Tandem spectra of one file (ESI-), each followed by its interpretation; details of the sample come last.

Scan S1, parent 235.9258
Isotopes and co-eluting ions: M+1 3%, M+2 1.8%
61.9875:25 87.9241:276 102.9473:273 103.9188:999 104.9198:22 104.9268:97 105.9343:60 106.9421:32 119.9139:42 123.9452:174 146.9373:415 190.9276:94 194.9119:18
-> Likely inorganic or metal-containing ion. Retention 1674 s. Energy setting: 30.

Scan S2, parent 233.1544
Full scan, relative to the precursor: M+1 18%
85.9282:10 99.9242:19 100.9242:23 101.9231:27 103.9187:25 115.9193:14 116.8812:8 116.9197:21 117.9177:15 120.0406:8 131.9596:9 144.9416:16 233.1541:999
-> Likely inorganic or metal-containing ion. Retention 1676 s. Energy setting: 30.

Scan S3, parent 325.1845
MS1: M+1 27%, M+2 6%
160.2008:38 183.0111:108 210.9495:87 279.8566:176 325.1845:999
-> Ion C18H29O3S-, likely [M-H]- of C18H30O3S; structure open. Retention 1711 s. Energy setting: 30.

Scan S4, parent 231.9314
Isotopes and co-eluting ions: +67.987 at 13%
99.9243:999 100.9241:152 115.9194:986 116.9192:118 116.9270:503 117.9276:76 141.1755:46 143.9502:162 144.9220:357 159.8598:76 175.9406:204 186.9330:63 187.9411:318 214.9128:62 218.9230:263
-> Likely inorganic or metal-containing ion. Retention 1695 s. Energy setting: 30.

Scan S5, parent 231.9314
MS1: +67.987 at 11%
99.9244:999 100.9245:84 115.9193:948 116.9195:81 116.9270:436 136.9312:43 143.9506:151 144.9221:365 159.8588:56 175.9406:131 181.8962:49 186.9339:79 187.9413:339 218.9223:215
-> Likely inorganic or metal-containing ion. Retention 1678 s. Energy setting: 30.

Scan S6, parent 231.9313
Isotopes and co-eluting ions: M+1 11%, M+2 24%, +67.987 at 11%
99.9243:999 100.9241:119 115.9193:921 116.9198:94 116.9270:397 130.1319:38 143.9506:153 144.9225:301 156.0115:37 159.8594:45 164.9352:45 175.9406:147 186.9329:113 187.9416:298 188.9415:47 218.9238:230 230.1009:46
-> Likely inorganic or metal-containing ion. Retention 1661 s. Energy setting: 30.

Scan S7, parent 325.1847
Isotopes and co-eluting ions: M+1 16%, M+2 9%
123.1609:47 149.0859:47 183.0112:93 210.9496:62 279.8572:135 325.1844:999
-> Tentative composition C18H29O3S-. This spectrum alone may not be enough to confirm it. Retention 1659 s. Energy setting: 30.

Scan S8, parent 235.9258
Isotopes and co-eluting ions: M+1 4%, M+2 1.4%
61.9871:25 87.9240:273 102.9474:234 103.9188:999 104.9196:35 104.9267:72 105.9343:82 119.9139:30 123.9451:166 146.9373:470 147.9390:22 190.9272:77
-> Likely inorganic or metal-containing ion. Retention 1721 s. Energy setting: 30.

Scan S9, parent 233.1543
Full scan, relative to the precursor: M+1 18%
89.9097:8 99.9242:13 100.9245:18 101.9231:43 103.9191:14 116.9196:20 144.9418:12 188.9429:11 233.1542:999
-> Likely inorganic or metal-containing ion. Retention 1707 s. Energy setting: 30.

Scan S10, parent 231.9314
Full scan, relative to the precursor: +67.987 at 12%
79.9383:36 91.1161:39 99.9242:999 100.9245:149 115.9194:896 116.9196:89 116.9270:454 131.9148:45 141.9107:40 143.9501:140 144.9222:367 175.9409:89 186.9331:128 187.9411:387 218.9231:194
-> Likely inorganic or metal-containing ion. Retention 1711 s. Energy setting: 30.

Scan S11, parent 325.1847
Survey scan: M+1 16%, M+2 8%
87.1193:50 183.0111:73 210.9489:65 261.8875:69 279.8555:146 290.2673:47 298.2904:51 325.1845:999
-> Tentative composition C18H29O3S-. This spectrum alone may not be enough to confirm it. Retention 1676 s. Energy setting: 30.

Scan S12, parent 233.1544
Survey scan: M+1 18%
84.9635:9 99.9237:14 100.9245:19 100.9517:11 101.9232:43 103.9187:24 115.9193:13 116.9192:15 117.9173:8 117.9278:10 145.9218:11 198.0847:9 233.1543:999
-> Likely inorganic or metal-containing ion. Retention 1723 s. Energy setting: 30.

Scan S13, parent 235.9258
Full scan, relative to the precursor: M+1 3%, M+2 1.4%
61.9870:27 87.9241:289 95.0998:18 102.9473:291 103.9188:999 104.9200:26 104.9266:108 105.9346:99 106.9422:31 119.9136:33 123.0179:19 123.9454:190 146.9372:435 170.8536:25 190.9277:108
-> Likely inorganic or metal-containing ion. Retention 1706 s. Energy setting: 30.

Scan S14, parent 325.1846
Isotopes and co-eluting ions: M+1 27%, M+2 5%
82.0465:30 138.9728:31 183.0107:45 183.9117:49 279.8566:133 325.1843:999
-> Tentative composition C18H29O3S-. This scan alone may not settle the call. Retention 1730 s. Energy setting: 30.

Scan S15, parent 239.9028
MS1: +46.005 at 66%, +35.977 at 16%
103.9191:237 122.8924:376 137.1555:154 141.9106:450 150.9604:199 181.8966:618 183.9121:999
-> Likely inorganic or metal-containing ion. Retention 1665 s. Energy setting: 30.

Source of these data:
Study organism: Reticulitermes speratus
Mass spectrometer: Q Exactive
This injection: tissue: Queen food; organism: Reticulitermes speratus; isolate: QF_MT552
Repository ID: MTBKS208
